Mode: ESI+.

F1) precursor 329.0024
> 20 %: [98.9851, 174.9922, 176.9904, 250.9980, 252.9967, 329.0030]
≤ 5 %: [80.9734, 100.9832, 225.0955, 270.1384]
Interpretation: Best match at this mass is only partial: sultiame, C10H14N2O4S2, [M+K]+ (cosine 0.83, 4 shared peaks). Retention 11.0 min.

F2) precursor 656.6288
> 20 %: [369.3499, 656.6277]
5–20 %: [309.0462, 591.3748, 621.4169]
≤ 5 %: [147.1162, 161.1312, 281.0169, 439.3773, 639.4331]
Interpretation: Ion C44H82NO2+, likely [M+NH4]+ of C44H78O2; structure open. Likely class: Steroids and steroid derivatives. Retention 11.1 min.
Peak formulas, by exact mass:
656.6277 = C44H82NO2+ (precursor)
369.3499 = C27H45+

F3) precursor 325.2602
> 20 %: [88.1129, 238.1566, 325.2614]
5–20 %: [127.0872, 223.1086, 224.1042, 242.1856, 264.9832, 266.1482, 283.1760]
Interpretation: Small ions: 127.0872 C6H11N2O+, 88.1129 C5H14N+. Tentative formulas, best first: C17H33N4O2+, score 0.08. Retention 11.2 min.

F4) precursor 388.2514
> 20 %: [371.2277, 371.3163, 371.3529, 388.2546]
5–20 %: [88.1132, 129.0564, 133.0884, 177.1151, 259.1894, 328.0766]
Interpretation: Tentative composition C16H38NO9+. The call may need more than this one scan. Retention 11.2 min.
Structure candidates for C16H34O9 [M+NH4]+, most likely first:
Octaethylene glycol, OCCOCCOCCOCCOCCOCCOCCOCCO: 0.29
none of these: 0.71
Peak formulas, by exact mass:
388.2546 = C16H38NO9+ (precursor)
371.2277 = C16H35O9+ loss of NH3
259.1894 = C14H27O4+
177.1151 = C11H15NO+•

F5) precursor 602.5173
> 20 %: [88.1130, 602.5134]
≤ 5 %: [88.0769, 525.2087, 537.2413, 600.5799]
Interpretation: Small ions: 88.1130 C5H14N+. Tentative formulas, best first: C38H68NO4+, score 0.14. Retention 11.9 min.

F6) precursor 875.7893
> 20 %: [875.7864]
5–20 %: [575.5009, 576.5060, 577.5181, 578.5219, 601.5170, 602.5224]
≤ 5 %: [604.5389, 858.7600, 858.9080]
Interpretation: Tentative composition C55H104NO6+. The selected precursor is its M+1 isotope peak. Retention 12.3 min.

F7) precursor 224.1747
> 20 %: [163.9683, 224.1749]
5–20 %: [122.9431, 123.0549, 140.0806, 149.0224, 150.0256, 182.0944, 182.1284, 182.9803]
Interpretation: Losses from the precursor: C3H6 to 182.1284. Retention 12.3 min.

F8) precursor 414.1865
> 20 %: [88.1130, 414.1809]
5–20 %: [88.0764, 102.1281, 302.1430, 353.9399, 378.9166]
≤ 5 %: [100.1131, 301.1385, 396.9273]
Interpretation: Small ions: 102.1281 C6H16N+, 88.1130 C5H14N+, 88.0764 C4H10NO+. Tentative formulas, best first: C16H33NO9P+, score 0.17; C18H28N3O8+, score 0.13. Retention 12.4 min.

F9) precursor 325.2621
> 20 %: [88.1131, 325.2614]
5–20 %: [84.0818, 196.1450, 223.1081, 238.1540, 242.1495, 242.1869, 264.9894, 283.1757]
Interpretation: Small ions: 88.1131 C5H14N+, 84.0818 C5H10N+. Retention 12.7 min.

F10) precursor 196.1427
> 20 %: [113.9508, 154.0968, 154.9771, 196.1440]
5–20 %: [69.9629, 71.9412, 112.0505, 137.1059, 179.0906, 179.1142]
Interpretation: Losses from the precursor: C3H6 to 154.0968. Small ions: 154.0968 C7H12N3O+. Retention 13.0 min.

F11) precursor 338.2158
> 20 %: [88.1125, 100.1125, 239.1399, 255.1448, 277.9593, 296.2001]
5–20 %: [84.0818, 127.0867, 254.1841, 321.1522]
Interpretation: Small ions: 100.1125 C6H14N+, 88.1125 C5H14N+, 84.0818 C5H10N+. Retention 13.3 min.

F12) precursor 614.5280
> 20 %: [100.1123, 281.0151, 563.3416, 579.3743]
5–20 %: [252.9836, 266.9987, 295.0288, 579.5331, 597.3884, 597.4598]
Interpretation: Small ions: 100.1123 C6H14N+. Retention 13.5 min.

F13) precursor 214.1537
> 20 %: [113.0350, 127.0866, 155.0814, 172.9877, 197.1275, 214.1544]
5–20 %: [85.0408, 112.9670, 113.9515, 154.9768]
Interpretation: Ion C10H20N3O2+, likely [M+H]+ of C10H19N3O2; structure open. Retention 13.7 min.
Peak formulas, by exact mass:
214.1544 = C10H20N3O2+ (precursor)
197.1275 = C10H17N2O2+ loss of NH3
155.0814 = C7H11N2O2+ loss of C3H9N
127.0866 = C6H11N2O+ loss of C4H9NO
113.0350 = C4H5N2O2+

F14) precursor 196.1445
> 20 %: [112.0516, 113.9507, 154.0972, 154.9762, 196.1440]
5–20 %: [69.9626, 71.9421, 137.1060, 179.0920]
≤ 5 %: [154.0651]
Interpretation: Tentative composition C10H18N3O+. Another ion of the same compound would help confirm this. Some main peaks are unassigned, so the spectrum may be mixed. Retention 14.0 min.

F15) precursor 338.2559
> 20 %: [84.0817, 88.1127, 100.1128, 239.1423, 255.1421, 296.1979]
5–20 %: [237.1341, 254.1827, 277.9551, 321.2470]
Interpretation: Small ions: 100.1128 C6H14N+, 88.1127 C5H14N+, 84.0817 C5H10N+. Retention 14.1 min.

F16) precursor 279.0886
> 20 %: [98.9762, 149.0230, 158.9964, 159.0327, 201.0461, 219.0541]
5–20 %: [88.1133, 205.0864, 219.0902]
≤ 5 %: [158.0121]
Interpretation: Likely metal adduct ion. Retention 14.5 min.

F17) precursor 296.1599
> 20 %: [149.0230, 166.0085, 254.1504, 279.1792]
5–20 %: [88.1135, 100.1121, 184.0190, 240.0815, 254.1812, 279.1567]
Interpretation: Losses from the precursor: C2H2O to 254.1504. Small ions: 100.1121 C6H14N+. Tentative formulas, best first: C14H22N3O4+, score 0.08. Retention 14.6 min.

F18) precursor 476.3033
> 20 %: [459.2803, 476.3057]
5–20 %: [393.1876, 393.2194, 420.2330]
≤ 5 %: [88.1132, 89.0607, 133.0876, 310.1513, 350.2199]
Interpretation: Small ions: 89.0607 C4H9O2+, 88.1132 C5H14N+. Retention 14.7 min.

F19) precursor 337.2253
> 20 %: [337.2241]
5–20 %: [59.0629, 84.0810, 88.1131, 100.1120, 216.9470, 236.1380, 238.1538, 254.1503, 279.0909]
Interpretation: Small ions: 100.1120 C6H14N+, 88.1131 C5H14N+, 84.0810 C5H10N+. Retention 15.0 min.

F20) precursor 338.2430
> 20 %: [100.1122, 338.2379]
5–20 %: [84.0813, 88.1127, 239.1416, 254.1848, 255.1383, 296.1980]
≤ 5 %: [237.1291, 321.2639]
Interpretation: Losses from the precursor: C3H6 to 296.1980. Small ions: 100.1122 C6H14N+, 88.1127 C5H14N+, 84.0813 C5H10N+. Tentative formulas, best first: C18H32N3O3+, score 0.37. Retention 15.0 min.

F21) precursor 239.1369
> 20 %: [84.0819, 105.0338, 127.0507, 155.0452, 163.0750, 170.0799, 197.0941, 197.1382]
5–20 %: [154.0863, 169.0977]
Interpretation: Small ions: 84.0819 C5H10N+. Retention 15.1 min.

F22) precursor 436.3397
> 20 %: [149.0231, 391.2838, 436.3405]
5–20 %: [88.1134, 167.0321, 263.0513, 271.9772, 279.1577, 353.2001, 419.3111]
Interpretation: Tentative composition C26H46NO4+. Retention 15.5 min.
Structure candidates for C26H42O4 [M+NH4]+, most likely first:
2-octadecoxycarbonylbenzoic acid, CCCCCCCCCCCCCCCCCCOC(=O)c1ccccc1C(=O)O: 0.16
Dinonyl phthalate, CCCCCCCCCOC(=O)c1ccccc1C(=O)OCCCCCCCCC: 0.10
2-(11-methylheptadecoxycarbonyl)benzoic acid, CCCCCCC(C)CCCCCCCCCCOC(=O)c1ccccc1C(=O)O: 0.07
Octyl decyl phthalate, CCCCCCCCCCOC(=O)c1ccccc1C(=O)OCCCCCCCC: 0.05
1-O-heptyl 2-O-undecyl benzene-1,2-dicarboxylate, CCCCCCCCCCCOC(=O)c1ccccc1C(=O)OCCCCCCC: 0.03
none of these: 0.59
Peak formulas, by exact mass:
436.3405 = C26H46NO4+ (precursor)
391.2838 = C24H39O4+ loss of C2H7N
279.1577 = C16H23O4+
149.0231 = C8H5O3+

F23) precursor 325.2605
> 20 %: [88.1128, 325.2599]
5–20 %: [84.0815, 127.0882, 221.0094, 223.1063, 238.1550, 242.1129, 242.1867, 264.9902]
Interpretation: Small ions: 88.1128 C5H14N+, 84.0815 C5H10N+. Retention 15.9 min.

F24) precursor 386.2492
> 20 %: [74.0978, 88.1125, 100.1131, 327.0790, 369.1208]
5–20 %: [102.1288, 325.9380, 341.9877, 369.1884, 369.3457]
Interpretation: Small ions: 102.1288 C6H16N+, 100.1131 C6H14N+, 88.1125 C5H14N+. Retention 16.2 min.

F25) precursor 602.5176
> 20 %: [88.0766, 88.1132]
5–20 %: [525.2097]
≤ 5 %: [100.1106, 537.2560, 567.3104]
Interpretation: Small ions: 88.1132 C5H14N+, 88.0766 C4H10NO+. Tentative formulas, best first: C38H68NO4+, score 0.23. Retention 16.4 min.

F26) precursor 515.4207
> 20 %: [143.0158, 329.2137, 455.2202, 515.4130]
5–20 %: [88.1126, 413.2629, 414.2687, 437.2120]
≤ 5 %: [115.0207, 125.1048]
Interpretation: Small ions: 88.1126 C5H14N+. Retention 16.5 min.

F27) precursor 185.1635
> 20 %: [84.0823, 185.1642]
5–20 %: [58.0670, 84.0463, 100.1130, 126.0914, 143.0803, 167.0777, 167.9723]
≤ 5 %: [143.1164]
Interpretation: Tentative composition C10H21N2O+. This scan alone may not settle the call. Retention 16.8 min.

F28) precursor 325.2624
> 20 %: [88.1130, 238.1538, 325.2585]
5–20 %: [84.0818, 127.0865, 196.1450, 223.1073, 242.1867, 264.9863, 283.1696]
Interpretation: Small ions: 88.1130 C5H14N+, 84.0818 C5H10N+. Retention 17.3 min.

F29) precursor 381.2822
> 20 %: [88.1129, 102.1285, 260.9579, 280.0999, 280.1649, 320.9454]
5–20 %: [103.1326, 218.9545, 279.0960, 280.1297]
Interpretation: Small ions: 102.1285 C6H16N+, 88.1129 C5H14N+. Retention 17.3 min.

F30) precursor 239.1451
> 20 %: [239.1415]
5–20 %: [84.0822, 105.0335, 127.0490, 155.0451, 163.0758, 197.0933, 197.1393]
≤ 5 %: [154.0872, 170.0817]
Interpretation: Not annotated. Retention 17.6 min.

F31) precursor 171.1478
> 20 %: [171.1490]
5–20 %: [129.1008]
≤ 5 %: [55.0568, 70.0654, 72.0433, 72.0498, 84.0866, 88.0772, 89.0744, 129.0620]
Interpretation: Tentative composition C9H19N2O+. This scan alone may not settle the call. Retention 17.9 min.

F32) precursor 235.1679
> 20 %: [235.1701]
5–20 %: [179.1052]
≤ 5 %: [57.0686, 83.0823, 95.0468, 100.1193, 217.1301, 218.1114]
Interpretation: Composition C15H23O2+; not identified further. This scan alone may not settle the call. Retention 17.9 min.

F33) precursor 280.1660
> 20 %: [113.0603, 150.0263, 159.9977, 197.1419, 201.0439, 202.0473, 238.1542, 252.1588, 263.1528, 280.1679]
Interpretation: Small ions: 113.0603 C6H9O2+. Retention 17.9 min.

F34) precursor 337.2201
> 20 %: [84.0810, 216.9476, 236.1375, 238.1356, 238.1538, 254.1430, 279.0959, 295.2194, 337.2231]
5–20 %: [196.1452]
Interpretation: Small ions: 84.0810 C5H10N+. Retention 17.9 min.

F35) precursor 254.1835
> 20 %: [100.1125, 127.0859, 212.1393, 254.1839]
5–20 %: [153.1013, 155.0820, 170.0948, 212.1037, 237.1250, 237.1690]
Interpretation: Small ions: 100.1125 C6H14N+. Retention 17.9 min.

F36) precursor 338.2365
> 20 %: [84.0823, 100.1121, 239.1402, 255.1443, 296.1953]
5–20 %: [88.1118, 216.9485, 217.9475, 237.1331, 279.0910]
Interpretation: Small ions: 100.1121 C6H14N+, 88.1118 C5H14N+. Retention 18.0 min.

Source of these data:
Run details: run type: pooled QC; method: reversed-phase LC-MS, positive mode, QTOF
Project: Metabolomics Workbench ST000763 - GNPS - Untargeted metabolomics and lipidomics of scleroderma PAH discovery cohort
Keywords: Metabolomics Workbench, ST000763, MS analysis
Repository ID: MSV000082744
